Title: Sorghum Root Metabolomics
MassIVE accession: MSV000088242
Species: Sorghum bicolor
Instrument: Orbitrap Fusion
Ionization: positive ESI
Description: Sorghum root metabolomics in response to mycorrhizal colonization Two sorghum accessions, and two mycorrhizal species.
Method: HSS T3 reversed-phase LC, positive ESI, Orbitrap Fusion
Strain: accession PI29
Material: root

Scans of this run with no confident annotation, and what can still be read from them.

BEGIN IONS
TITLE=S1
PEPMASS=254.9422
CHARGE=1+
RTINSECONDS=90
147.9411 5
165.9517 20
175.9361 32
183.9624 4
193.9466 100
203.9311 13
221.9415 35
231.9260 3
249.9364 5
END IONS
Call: Likely inorganic or metal-containing ion. (p = 0.80)

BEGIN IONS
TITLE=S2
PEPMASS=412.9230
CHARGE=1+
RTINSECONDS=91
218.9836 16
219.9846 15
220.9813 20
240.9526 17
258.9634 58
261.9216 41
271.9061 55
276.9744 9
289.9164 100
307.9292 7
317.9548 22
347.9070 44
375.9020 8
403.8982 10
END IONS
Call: Likely inorganic or metal-containing ion. (p = 0.80)

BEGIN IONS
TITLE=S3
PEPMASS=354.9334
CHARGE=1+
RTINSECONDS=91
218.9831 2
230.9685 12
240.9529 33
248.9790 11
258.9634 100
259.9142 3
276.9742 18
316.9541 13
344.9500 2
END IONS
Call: Likely inorganic or metal-containing ion. (p = 0.80)

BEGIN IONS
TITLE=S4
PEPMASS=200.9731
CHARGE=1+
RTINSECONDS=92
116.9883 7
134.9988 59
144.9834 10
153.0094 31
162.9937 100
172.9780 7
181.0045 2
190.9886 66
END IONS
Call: Probably not a sample metabolite as such: calcium adduct ion, CaC8H3NO3+. (p = 0.88)

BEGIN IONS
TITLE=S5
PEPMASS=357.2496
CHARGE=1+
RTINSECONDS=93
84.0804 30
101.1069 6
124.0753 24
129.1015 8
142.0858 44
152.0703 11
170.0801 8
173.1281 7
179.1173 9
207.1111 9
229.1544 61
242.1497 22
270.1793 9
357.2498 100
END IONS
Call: Formula candidates: C17H33N4O4+ (80% of fragment height). If right, neutral C17H32N4O4, [M+H]+. Assuming C17H33N4O4+: fragments: 242.1497 C11H20N3O3+, 229.1544 C11H21N2O3+, 179.1173 C10H15N2O+, 173.1281 C8H17N2O2+, 170.0801 C8H12NO3+, 152.0703 C8H10NO2+, 142.0858 C7H12NO2+, 129.1015 C6H13N2O+, 124.0753 C7H10NO+, 101.1069 C5H13N2+, 84.0804 C5H10N+. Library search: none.

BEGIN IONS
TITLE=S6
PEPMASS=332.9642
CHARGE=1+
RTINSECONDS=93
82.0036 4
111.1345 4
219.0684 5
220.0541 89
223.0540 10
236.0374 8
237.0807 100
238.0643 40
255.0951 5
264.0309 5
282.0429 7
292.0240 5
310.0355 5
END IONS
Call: Likely inorganic or metal-containing ion. A better scan would help confirm this. (p = 0.78)

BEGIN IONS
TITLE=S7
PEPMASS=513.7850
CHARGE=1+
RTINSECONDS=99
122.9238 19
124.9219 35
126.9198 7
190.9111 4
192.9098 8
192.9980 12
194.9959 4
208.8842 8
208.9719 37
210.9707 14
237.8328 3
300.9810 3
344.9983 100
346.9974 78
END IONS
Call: Likely inorganic or metal-containing ion. A better scan would help confirm this. (p = 0.78)

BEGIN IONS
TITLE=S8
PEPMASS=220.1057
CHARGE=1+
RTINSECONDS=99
133.0367 26 C5H6N2NaO+
138.1021 12 C7H12N3+
146.0684 100 C6H9N3Na+
161.0921 6
END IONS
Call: Tentatively Hercynine, C[N+](C)(C)C(Cc1cnc[nH]1)C(=O)[O-] (C9H15N3O2, [M+Na]+). Likely class: Carboxylic acids and derivatives. (p = 0.57).
Structure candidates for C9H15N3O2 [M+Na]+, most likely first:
- Hercynine, C[N+](C)(C)C(Cc1cnc[nH]1)C(=O)[O-] (0.57)
- not listed (0.43)

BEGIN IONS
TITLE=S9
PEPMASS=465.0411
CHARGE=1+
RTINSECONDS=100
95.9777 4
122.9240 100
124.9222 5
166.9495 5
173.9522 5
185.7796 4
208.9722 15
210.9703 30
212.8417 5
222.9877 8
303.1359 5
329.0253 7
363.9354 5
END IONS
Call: Likely inorganic or metal-containing ion. (p = 0.80)

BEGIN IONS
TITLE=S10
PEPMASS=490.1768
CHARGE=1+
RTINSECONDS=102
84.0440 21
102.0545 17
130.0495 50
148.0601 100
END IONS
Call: Probably not a sample metabolite as such: magnesium adduct ion, MgC17H30N4O11+. (p = 0.56)

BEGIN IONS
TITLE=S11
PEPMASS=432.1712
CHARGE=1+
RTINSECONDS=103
85.0279 16 C4H5O2+
90.0545 100 C3H8NO2+
97.0279 9 C5H5O2+
127.0385 32 C6H7O3+
145.0491 10 C6H9O4+
END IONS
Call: Tentative composition C15H30NO13+. This ion alone may not settle the call. (p = 0.74)

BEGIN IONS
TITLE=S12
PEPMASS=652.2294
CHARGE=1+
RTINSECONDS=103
84.0440 15 C4H6NO+
85.0280 6 C4H5O2+
97.0280 3
102.0545 14 C4H8NO2+
127.0385 11 C6H7O3+
130.0495 41 C5H8NO3+
145.0491 8 C6H9O4+
148.0601 100 C5H10NO4+
END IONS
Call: Tentative composition C23H42NO20+. This ion alone may not settle the call. (p = 0.77)

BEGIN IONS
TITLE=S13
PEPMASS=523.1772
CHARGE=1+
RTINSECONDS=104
125.0229 13 C6H5O3+
142.0492 20 C6H8NO3+
154.0494 8 C7H8NO3+
160.0600 11 C6H10NO4+
178.0704 10 C6H12NO5+
184.0600 11 C8H10NO4+
196.0599 67 C9H10NO4+
196.0812 30 C6H14NO6+
202.0708 11 C8H12NO5+
208.0600 15 C10H10NO4+
220.0599 40 C11H10NO4+
220.0815 16 C8H14NO6+
268.0812 18 C12H14NO6+
286.0920 100 C12H16NO7+
END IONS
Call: Tentative composition C20H31N2O14+. (p = 0.55)

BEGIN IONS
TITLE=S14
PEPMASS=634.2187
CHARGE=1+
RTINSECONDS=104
84.0440 16 C4H6NO+
85.0280 4
102.0545 15 C4H8NO2+
127.0385 6 C6H7O3+
130.0494 43 C5H8NO3+
145.0491 4 C6H9O4+
148.0600 100 C5H10NO4+
END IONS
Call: Tentative composition C23H40NO19+. Likely class: Carboxylic acids and derivatives. (p = 0.79)

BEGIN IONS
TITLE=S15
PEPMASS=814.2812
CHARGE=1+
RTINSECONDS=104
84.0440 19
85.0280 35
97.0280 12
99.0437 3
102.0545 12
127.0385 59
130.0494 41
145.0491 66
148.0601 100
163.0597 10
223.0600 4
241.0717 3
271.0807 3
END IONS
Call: Low-mass fragments fit 163.0597 C6H11O5+, 148.0601 C5H10NO4+, 145.0491 C6H9O4+, 130.0494 C5H8NO3+, 127.0385 C6H7O3+, 102.0545 C4H8NO2+, 97.0280 C5H5O2+, 85.0280 C4H5O2+, 84.0440 C4H6NO+. No confident formula. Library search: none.

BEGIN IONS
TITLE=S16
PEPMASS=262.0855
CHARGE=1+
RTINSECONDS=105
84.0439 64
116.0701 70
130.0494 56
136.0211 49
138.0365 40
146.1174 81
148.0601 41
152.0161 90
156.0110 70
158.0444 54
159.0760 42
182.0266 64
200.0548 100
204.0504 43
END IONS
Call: Low-mass fragments fit 159.0760 C6H11N2O3+, 158.0444 C6H8NO4+, 148.0601 C5H10NO4+, 146.1174 C7H16NO2+, 130.0494 C5H8NO3+, 116.0701 C5H10NO2+, 84.0439 C4H6NO+. No confident formula. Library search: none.

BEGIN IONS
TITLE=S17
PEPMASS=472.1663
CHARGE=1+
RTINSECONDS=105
84.0440 26 C4H6NO+
95.0125 3
102.0545 18 C4H8NO2+
116.0334 3
130.0494 56 C5H8NO3+
134.0444 9 C4H8NO4+
141.0182 6 C6H5O4+
148.0600 100 C5H10NO4+
177.0392 6 C6H9O6+
END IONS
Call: Tentative composition C17H30NO14+. Likely class: Carboxylic acids and derivatives. (p = 0.64)

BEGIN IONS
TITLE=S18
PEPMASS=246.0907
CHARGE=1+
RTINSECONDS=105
88.0211 3
100.0752 7 C5H10NO+
101.0163 6 C3H5N2S+
102.0909 10 C5H12NO+
114.0242 12
115.0320 46 C4H7N2S+
118.0858 33 C5H12NO2+
125.0164 13 C5H5N2S+
129.0113 10 C4H5N2OS+
138.0242 8
143.0270 76 C5H7N2OS+
169.0665 100 C7H11N3S+•
184.0900 52 C8H14N3S+
202.1006 10 C8H16N3OS+
END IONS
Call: Ion C9H16N3O3S+, likely [M+H]+ of C9H15N3O3S; structure open. Likely class: Carboxylic acids and derivatives. (p = 0.84).
Structure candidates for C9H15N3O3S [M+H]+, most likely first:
- C[N+](C)(C)C(C(=O)[O-])C(O)c1c[nH]c(=S)[nH]1 (0.53)
- not listed (0.47)

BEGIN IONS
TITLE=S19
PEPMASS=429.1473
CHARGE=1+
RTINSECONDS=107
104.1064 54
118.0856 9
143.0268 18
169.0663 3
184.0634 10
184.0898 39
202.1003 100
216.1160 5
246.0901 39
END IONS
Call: Low-mass fragments fit 118.0856 C5H12NO2+, 104.1064 C5H14NO+. No confident formula. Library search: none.

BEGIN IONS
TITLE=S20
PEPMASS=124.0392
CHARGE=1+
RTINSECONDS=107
80.0490 66 C5H6N+
96.0439 71 C5H6NO+
112.0390 2
124.0388 100 C6H6NO2+ precursor
END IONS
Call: Likely nicotinic acid, O=C(O)c1cccnc1 or a close isomer (C6H5NO2, [M+H]+). Likely class: Pyridines and derivatives. (p = 0.75).
Structure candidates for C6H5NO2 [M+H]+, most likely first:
- nicotinic acid, O=C(O)c1cccnc1 (0.44)
- Isonicotinic acid, O=C(O)c1ccncc1 (0.07)
- 1,4-dihydrofuro[3,4-b]pyrrol-6-one, O=C1OCc2cc[nH]c21 (0.03)
- not listed (0.46)

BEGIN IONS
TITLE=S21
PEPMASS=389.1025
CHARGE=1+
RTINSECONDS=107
86.0962 3
104.1065 11 C5H14NO+
130.0860 2
146.9719 19
184.0635 37 C5H14NO4S+
185.0668 9
186.0590 2
206.0456 100 C5H13NNaO4S+
END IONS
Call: Tentative composition C10H26N2NaO8S2+. (p = 0.79)

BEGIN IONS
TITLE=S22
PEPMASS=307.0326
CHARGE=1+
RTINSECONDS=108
84.0439 7 C4H6NO+
85.0279 6 C4H5O2+
97.0279 12 C5H5O2+
98.9837 60 H4O4P+
108.0440 10 C6H6NO+
110.0231 4
113.0341 100 C4H5N2O2+
136.0390 68 C7H6NO2+
148.0391 24 C8H6NO2+
164.9945 15 C4H6O5P+
166.0498 5 C8H8NO3+
179.0451 48 C8H7N2O3+
195.0052 16 C5H8O6P+
213.0155 5 C5H10O7P+
END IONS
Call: Ion C9H12N2O8P+, likely [M+H]+ of C9H11N2O8P; structure open. (p = 0.71).
Structure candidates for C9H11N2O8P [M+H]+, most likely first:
- O=C1CC2OCC3OC(C4OP(=O)(O)OC34)N2C(=O)N1 (0.11)
- O=c1ccn2c(n1)OC1C(OP(=O)(O)O)C(CO)OC12 (in silico) (0.04)
- not listed (0.85)

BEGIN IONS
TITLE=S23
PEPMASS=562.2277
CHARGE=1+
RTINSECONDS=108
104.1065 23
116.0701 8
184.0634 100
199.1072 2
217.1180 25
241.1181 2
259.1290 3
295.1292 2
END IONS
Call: Low-mass fragments fit 116.0701 C5H10NO2+, 104.1065 C5H14NO+. No confident formula. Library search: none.

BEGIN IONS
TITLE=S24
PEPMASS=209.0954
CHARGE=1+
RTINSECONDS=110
84.0804 18 C5H10N+
100.0387 3
112.1116 100 C7H14N+
129.1382 34 C7H17N2+
163.0491 2
END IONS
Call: Tentative composition C7H17N2O3S+. (p = 0.51)

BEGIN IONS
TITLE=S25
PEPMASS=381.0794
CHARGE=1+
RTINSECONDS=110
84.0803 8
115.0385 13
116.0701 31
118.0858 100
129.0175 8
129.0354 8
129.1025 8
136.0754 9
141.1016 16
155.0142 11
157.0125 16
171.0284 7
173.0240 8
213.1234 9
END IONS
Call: Likely inorganic or metal-containing ion. A better scan would help confirm this. (p = 0.78)

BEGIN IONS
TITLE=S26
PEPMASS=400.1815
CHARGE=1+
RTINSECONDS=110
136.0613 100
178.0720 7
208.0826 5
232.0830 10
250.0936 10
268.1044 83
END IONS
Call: Composition C15H30NO11+; not identified further. This ion alone may not settle the call.

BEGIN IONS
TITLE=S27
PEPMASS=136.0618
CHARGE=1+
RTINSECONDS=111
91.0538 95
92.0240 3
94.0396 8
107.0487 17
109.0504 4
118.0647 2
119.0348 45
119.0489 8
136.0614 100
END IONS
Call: Composition C5H6N5+; not identified further.

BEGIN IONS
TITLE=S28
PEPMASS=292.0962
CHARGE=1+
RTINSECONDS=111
100.0753 14 C5H10NO+
102.0909 12 C5H12NO+
118.0858 28 C5H12NO2+
129.0113 8 C4H5N2OS+
142.9907 4 C4H3N2O2S+
157.0062 26 C5H5N2O2S+
166.0431 10 C7H8N3S+
183.0457 13 C7H9N3OS+•
198.0692 100 C8H12N3OS+
199.0768 3
201.0563 10
216.0798 41 C8H14N3O2S+
217.0876 5
230.0955 4 C9H16N3O2S+
END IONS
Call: Tentative composition C10H18N3O5S+. (p = 0.57).
Structure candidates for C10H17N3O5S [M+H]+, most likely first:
- COS(=O)c1ncc(C(O)C(C(=O)[O-])[N+](C)(C)C)[nH]1 (in silico) (0.12)
- not listed (0.88)

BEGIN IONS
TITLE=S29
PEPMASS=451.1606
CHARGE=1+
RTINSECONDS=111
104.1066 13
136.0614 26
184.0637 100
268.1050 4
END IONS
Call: Low-mass fragments fit 136.0614 C5H6N5+, 104.1066 C5H14NO+. No confident formula. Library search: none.
